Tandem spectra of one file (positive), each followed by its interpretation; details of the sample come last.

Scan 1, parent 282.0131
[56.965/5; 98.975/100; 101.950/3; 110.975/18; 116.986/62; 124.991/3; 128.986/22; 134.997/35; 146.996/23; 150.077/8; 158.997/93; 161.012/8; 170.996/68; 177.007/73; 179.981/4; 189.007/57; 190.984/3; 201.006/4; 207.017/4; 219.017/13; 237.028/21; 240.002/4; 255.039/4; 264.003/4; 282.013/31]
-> Probably not a sample metabolite as such: calcium adduct ion, CaC6H12NO9+. RT = 20 s

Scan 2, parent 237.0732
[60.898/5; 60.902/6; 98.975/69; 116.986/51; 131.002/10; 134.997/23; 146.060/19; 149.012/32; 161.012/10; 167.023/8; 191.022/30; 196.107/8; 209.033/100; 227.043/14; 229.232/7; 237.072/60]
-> Composition C10H14NaO5+; not identified further. Another ion of the same compound would help confirm this. Much of the strong signal is not assigned to this ion. RT = 22 s

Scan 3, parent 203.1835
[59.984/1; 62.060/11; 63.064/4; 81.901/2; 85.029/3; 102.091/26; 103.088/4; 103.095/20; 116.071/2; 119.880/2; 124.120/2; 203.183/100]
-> Likely 4-Hydroxy-1-(2-hydroxyethyl)-2,2,6,6-tetramethylpiperidine, CC1(C)CC(O)CC(C)(C)N1CCO (C11H23NO2, [M+H]+). The selected precursor is its M+1 isotope peak. RT = 22 s

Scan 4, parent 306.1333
[70.065/7 = C4H8N+; 77.900/2; 106.065/3 = C7H8N+; 116.070/17 = C5H10NO2+; 131.049/6 = C9H7O+; 161.060/8 = C10H9O2+; 167.070/8 = C9H11O3+; 173.059/3 = C11H9O2+; 191.070/67 = C11H11O3+; 193.085/4 = C11H13O3+; 291.035/3; 292.043/3; 306.134/100 = C16H20NO5+ precursor]
-> Tentatively nesocodin (oxo-form), COC1=CC(=CC=CN2CCCC2C(=O)O)C=C(OC)C1=O (C16H19NO5, [M+H]+). RT = 125 s.
Chance of each structure for C16H19NO5 [M+H]+: nesocodin (oxo-form), COC1=CC(=CC=CN2CCCC2C(=O)O)C=C(OC)C1=O (0.65) | other (0.35)

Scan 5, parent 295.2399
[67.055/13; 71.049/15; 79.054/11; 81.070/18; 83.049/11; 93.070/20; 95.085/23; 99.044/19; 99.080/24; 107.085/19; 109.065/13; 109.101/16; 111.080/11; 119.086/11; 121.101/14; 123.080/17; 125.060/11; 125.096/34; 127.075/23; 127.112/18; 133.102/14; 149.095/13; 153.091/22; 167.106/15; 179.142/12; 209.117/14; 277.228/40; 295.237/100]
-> Precursor loses H2O to 277.228. Small ions: 133.102 C10H13+, 127.112 C8H15O+, 125.060 C7H9O2+, 121.101 C9H13+, 119.086 C9H11+, 109.101 C8H13+, 109.065 C7H9O+, 107.085 C8H11+, 99.080 C6H11O+, 99.044 C5H7O2+, 95.085 C7H11+, 93.070 C7H9+, 83.049 C5H7O+, 81.070 C6H9+, 79.054 C6H7+, 71.049 C4H7O+, 67.055 C5H7+. RT = 257 s

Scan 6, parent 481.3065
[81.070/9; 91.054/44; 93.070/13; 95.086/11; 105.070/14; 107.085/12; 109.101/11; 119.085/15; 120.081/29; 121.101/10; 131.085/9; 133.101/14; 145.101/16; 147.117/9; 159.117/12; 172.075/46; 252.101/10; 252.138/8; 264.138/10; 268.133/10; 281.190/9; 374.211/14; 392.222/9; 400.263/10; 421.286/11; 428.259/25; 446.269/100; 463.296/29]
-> Precursor loses H2O to 463.296, H2O + NH3 to 446.269, C2H4O2 to 421.286. Ranked ion formulas (unconfirmed): C29H41N2O4+ (score 0.68, explains 92%). If C29H41N2O4+: fragment formulas: 463.296 C29H39N2O3+, 446.269 C29H36NO3+, 428.259 C29H34NO2+, 400.263 C28H34NO+, 392.222 C25H30NO3+, 281.190 C20H25O+, 268.133 C17H18NO2+, 264.138 C18H18NO+, 252.138 C17H18NO+, 252.101 C16H14NO2+, 172.075 C11H10NO+, 159.117 C12H15+, 147.117 C11H15+, 145.101 C11H13+, 133.101 C10H13+, 131.085 C10H11+, 121.101 C9H13+, 120.081 C8H10N+, 119.085 C9H11+, 109.101 C8H13+, 107.085 C8H11+, 105.070 C8H9+, 95.086 C7H11+, 93.070 C7H9+, 91.054 C7H7+, 81.070 C6H9+. RT = 262 s

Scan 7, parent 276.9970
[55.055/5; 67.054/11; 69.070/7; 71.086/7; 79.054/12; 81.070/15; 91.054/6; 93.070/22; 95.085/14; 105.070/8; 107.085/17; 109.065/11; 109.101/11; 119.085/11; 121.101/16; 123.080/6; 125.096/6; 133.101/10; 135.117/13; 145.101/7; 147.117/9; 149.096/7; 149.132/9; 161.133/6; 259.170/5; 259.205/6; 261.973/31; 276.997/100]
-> Small ions: 71.086 C5H11+, 69.070 C5H9+, 67.054 C5H7+, 55.055 C4H7+. RT = 270 s

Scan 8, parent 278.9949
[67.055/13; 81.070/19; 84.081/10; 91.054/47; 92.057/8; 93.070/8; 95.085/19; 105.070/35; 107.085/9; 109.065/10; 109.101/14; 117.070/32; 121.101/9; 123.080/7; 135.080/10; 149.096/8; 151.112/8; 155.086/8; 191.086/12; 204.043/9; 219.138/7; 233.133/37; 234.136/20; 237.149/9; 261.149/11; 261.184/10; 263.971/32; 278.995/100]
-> Small ions: 67.055 C5H7+. RT = 271 s

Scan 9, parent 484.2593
[69.070/22 = C5H9+; 134.096/32 = C9H12N+; 144.081/4 = C10H10N+; 156.081/64 = C11H10N+; 158.096/7 = C11H12N+; 168.081/25 = C12H10N+; 180.081/95 = C13H10N+; 181.088/7; 182.096/28 = C13H12N+; 189.102/6 = C11H13N2O+; 192.081/5 = C14H10N+; 198.091/47 = C13H12NO+; 208.112/6 = C15H14N+; 217.097/7 = C12H13N2O2+; 220.076/24 = C15H10NO+; 224.143/13 = C16H18N+; 236.143/7 = C17H18N+; 248.143/22 = C18H18N+; 266.154/18 = C18H20NO+; 307.131/16 = C18H17N3O2+•; 374.186/61 = C23H24N3O2+; 386.187/8 = C24H24N3O2+; 398.186/100 = C25H24N3O2+; 410.185/4 = C26H24N3O2+; 416.195/5 = C25H26N3O3+; 426.216/5 = C27H28N3O2+; 466.244/5; 484.258/18 = C30H34N3O3+ precursor]
-> Ion C30H34N3O3+, likely [M+H]+ of C30H33N3O3; structure open. RT = 311 s

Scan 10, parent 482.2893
[57.034/46 = C3H5O+; 81.070/18 = C6H9+; 91.054/46 = C7H7+; 93.070/20 = C7H9+; 95.085/28 = C7H11+; 105.070/25 = C8H9+; 107.085/21 = C8H11+; 117.070/17 = C9H9+; 119.086/22 = C9H11+; 120.081/100 = C8H10N+; 121.101/22 = C9H13+; 131.086/25 = C10H11+; 133.101/27 = C10H13+; 135.080/16 = C9H11O+; 135.117/17 = C10H15+; 145.101/41 = C11H13+; 147.116/21 = C11H15+; 157.122/23 = C9H17O2+; 159.117/25 = C12H15+; 171.117/32 = C13H15+; 189.126/17 = C13H17O+; 216.102/15 = C13H14NO2+; 244.132/36 = C15H18NO2+; 264.138/18 = C18H18NO+; 296.164/21; 428.256/37 = C22H39NO5P+; 446.268/59 = C22H41NO6P+; 464.279/75]
-> Tentative composition C22H45NO8P+. A better scan would help confirm this. RT = 340 s

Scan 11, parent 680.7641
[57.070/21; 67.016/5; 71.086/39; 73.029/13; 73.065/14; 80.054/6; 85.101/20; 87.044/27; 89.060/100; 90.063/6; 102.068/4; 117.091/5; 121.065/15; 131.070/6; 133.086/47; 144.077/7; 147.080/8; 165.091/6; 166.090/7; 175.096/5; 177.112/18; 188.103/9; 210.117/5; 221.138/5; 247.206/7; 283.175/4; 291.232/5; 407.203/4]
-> Small ions: 144.077 C5H10N3O2+, 133.086 C6H13O3+, 131.070 C6H11O3+, 121.065 C8H9O+, 117.091 C6H13O2+, 89.060 C4H9O2+, 87.044 C4H7O2+, 85.101 C6H13+, 73.065 C4H9O+, 73.029 C3H5O2+, 71.086 C5H11+, 57.070 C4H9+. Often a marker: 133.086 (polyethylene glycol unit), 89.060 (polyethylene glycol unit); isomers are possible. RT = 389 s

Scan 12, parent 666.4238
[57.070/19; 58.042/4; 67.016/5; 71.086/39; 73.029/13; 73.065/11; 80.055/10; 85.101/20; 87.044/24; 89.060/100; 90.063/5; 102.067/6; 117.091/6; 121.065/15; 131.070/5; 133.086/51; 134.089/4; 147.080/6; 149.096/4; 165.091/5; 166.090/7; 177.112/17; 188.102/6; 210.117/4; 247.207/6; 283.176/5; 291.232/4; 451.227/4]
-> Small ions: 133.086 C6H13O3+, 131.070 C6H11O3+, 121.065 C8H9O+, 117.091 C6H13O2+, 89.060 C4H9O2+, 87.044 C4H7O2+, 85.101 C6H13+, 73.065 C4H9O+, 73.029 C3H5O2+, 71.086 C5H11+. Often a marker: 133.086 (polyethylene glycol unit), 89.060 (polyethylene glycol unit); isomers are possible. RT = 390 s

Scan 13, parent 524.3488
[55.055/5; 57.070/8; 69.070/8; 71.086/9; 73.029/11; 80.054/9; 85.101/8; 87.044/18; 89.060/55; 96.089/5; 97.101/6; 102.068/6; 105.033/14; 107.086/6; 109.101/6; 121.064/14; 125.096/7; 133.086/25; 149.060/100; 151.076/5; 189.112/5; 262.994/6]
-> Small ions: 151.076 C9H11O2+, 133.086 C6H13O3+, 125.096 C8H13O+, 121.064 C8H9O+, 109.101 C8H13+, 107.086 C8H11+, 97.101 C7H13+, 89.060 C4H9O2+, 87.044 C4H7O2+, 85.101 C6H13+, 73.029 C3H5O2+, 71.086 C5H11+, 57.070 C4H9+. Often a marker: 133.086 (polyethylene glycol unit), 89.060 (polyethylene glycol unit); isomers are possible. RT = 390 s

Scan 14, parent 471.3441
[75.881/6; 83.890/6; 203.053/6; 215.104/97 = C12H16NaO2+; 319.829/7; 471.347/100 = C28H48NaO4+ precursor]
-> Ion C28H48NaO4+, likely [M+Na]+ of C28H48O4; structure open. RT = 564 s

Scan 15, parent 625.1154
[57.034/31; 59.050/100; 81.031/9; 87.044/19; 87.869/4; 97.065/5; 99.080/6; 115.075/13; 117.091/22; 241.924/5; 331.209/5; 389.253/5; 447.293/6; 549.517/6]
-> Small ions: 117.091 C6H13O2+, 115.075 C6H11O2+, 99.080 C6H11O+, 97.065 C6H9O+, 87.044 C4H7O2+, 59.050 C3H7O+. RT = 621 s

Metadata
Source given for the study: environmental samples
Acquired on: Q Exactive
Method: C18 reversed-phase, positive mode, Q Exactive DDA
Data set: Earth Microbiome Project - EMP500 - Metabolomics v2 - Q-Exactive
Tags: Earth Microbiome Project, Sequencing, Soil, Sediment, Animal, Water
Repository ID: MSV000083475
